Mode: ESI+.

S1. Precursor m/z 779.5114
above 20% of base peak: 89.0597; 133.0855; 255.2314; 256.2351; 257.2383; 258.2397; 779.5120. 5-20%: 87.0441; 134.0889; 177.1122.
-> Ion formula C38H76NaO14+; adduct and structure open. Another ion of the same compound would help confirm this. It comes off at 7.3 min.

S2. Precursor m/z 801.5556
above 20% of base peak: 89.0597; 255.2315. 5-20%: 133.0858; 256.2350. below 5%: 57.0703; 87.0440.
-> [M+H]+ of C40H80O15; probably CCCCCCCCCCCCCC(=O)OCCOCCOCCOCCOCCOCCOCCOCCOCCOCCOCCOCCOCCO or a near isomer. It comes off at 7.3 min.
Fragment ions: 87.0440: C4H7O2+ | 89.0597: C4H9O2+ | 255.2315: C16H31O2+
Chance of each structure for C40H80O15 [M+H]+: CCCCCCCCCCCCCC(=O)OCCOCCOCCOCCOCCOCCOCCOCCOCCOCCOCCOCCOCCO, p=0.75 | not listed, p=0.25

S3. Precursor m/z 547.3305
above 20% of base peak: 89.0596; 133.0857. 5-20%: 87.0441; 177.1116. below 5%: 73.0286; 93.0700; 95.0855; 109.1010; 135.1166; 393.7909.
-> [M+H]+ of C24H50O13; probably dodecaethylene glycol, OCCOCCOCCOCCOCCOCCOCCOCCOCCOCCOCCOCCO or a near isomer. It comes off at 7.3 min.
Fragment ions: 73.0286: C3H5O2+ | 87.0441: C4H7O2+ | 89.0596: C4H9O2+ | 177.1116: C8H17O4+
Chance of each structure for C24H50O13 [M+H]+: dodecaethylene glycol, OCCOCCOCCOCCOCCOCCOCCOCCOCCOCCOCCOCCO, p=0.41 | not listed, p=0.59

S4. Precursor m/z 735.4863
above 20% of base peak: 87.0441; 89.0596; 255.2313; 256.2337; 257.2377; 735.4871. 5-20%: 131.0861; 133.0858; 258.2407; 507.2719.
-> Tentatively CCCCCCCCCCCCCC(=O)OCCOCCOCCOCCOCCOCCOCCOCCOCCOCCOCCO or a related isomer (C36H72O13, [M+Na]+). Another ion of the same compound would help confirm this. It comes off at 7.3 min.
Fragment ions: 87.0441: C4H7O2+ | 89.0596: C4H9O2+ | 131.0861: C10H11+ | 255.2313: C16H31O2+ | 735.4871: C36H72NaO13+ (precursor)

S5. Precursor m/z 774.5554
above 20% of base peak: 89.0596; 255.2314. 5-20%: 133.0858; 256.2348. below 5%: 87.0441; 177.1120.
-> [M+NH4]+ of C38H76O14; probably CCCCCCCCCCCCCC(=O)OCCOCCOCCOCCOCCOCCOCCOCCOCCOCCOCCOCCO or a near isomer. It comes off at 7.4 min.
Fragment ions: 89.0596: C4H9O2+ | 255.2314: C16H31O2+
Chance of each structure for C38H76O14 [M+NH4]+: CCCCCCCCCCCCCC(=O)OCCOCCOCCOCCOCCOCCOCCOCCOCCOCCOCCOCCO, p=0.71 | not listed, p=0.29

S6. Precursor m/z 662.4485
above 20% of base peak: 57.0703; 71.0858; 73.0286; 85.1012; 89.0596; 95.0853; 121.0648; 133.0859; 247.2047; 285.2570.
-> C34H64NO11+; most likely C34H60O11 as [M+NH4]+. No structure assigned. It comes off at 7.4 min.
Fragment ions: 57.0703: C4H9+ | 71.0858: C5H11+ | 73.0286: C3H5O2+ | 85.1012: C6H13+ | 89.0596: C4H9O2+ | 95.0853: C7H11+ | 121.0648: C8H9O+ | 247.2047: C17H27O+ | 285.2570: C21H33+

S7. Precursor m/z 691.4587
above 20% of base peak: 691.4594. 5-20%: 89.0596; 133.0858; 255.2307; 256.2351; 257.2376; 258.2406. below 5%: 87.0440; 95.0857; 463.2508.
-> Ion formula C34H68NaO12+; adduct and structure open. Another ion of the same compound would help confirm this. It comes off at 7.4 min.

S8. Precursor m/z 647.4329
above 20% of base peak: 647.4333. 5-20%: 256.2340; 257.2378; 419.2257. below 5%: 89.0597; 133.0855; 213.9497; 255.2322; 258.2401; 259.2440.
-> Ion formula probably C32H64NaO11+. It comes off at 7.4 min.

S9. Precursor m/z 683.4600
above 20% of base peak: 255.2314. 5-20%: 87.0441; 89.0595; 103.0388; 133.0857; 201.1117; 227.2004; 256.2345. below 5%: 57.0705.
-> Ion formula probably C34H67O13+. It comes off at 7.4 min.
Fragment ions: 87.0441: C4H7O2+ | 89.0595: C4H9O2+ | 103.0388: C4H7O3+ | 201.1117: C10H17O4+ | 227.2004: C14H27O2+ | 255.2314: C16H31O2+

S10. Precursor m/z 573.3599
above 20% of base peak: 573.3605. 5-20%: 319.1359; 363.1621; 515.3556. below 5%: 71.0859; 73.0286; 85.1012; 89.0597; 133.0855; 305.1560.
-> C28H54NaO10+; most likely C28H54O10 as [M+Na]+. No structure assigned. A better scan would help confirm this. It comes off at 7.4 min.
Fragment ions: 71.0859: C5H11+ | 73.0286: C3H5O2+ | 85.1012: C6H13+ | 89.0597: C4H9O2+ | 305.1560: C12H26NaO7+ | 319.1359: C12H24NaO8+ | 363.1621: C14H28NaO9+ | 573.3605: C28H54NaO10+ (precursor)

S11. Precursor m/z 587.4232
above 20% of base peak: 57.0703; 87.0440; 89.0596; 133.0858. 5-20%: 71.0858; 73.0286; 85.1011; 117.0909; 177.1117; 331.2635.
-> Fragments with one fitting formula: 117.0909 C6H13O2+, 89.0596 C4H9O2+, 87.0440 C4H7O2+, 85.1011 C6H13+, 73.0286 C3H5O2+, 71.0858 C5H11+, 57.0703 C4H9+. Commonly read as 89.0596 (polyethylene glycol unit), though other structures fit. It comes off at 7.5 min.

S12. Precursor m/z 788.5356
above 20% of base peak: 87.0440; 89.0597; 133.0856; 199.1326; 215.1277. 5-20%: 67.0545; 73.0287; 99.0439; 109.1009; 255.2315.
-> C38H78NO15+; most likely C38H74O15 as [M+NH4]+. No structure assigned. It comes off at 7.5 min.
Fragment ions: 67.0545: C5H7+ | 73.0287: C3H5O2+ | 87.0440: C4H7O2+ | 89.0597: C4H9O2+ | 99.0439: C5H7O2+ | 109.1009: C8H13+ | 199.1326: C11H19O3+ | 215.1277: C11H19O4+ | 255.2315: C16H31O2+

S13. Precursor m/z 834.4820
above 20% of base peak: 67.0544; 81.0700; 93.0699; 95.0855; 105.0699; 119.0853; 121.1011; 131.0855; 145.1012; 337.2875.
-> Fragments with one fitting formula: 145.1012 C11H13+, 131.0855 C10H11+, 121.1011 C9H13+, 119.0853 C9H11+, 105.0699 C8H9+, 95.0855 C7H11+, 93.0699 C7H9+, 81.0700 C6H9+, 67.0544 C5H7+. It comes off at 7.5 min.

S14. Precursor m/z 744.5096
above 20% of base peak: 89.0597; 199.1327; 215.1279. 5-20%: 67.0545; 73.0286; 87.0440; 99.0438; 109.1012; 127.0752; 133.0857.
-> C36H74NO14+; most likely C36H70O14 as [M+NH4]+. No structure assigned. It comes off at 7.6 min.
Fragment ions: 67.0545: C5H7+ | 73.0286: C3H5O2+ | 87.0440: C4H7O2+ | 89.0597: C4H9O2+ | 99.0438: C5H7O2+ | 109.1012: C8H13+ | 127.0752: C7H11O2+ | 199.1327: C11H19O3+ | 215.1279: C11H19O4+

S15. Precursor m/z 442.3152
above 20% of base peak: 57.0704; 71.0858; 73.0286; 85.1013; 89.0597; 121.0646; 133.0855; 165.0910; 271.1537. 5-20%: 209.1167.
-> C24H44NO6+; most likely C24H40O6 as [M+NH4]+. No structure assigned. It comes off at 7.6 min.
Fragment ions: 57.0704: C4H9+ | 71.0858: C5H11+ | 73.0286: C3H5O2+ | 85.1013: C6H13+ | 121.0646: C8H9O+ | 165.0910: C10H13O2+ | 209.1167: C12H17O3+ | 271.1537: C14H23O5+ loss of C10H21NO

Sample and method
Source: Homo sapiens
MS platform: Q Exactive
Sample: method: C18 reverse phase, positive mode, Q Exactive; material: stool; extract: ethanol-water (9:1); time: visit 2; treatment: baseline (normal sleep)
Study: ONR Primary - Stool
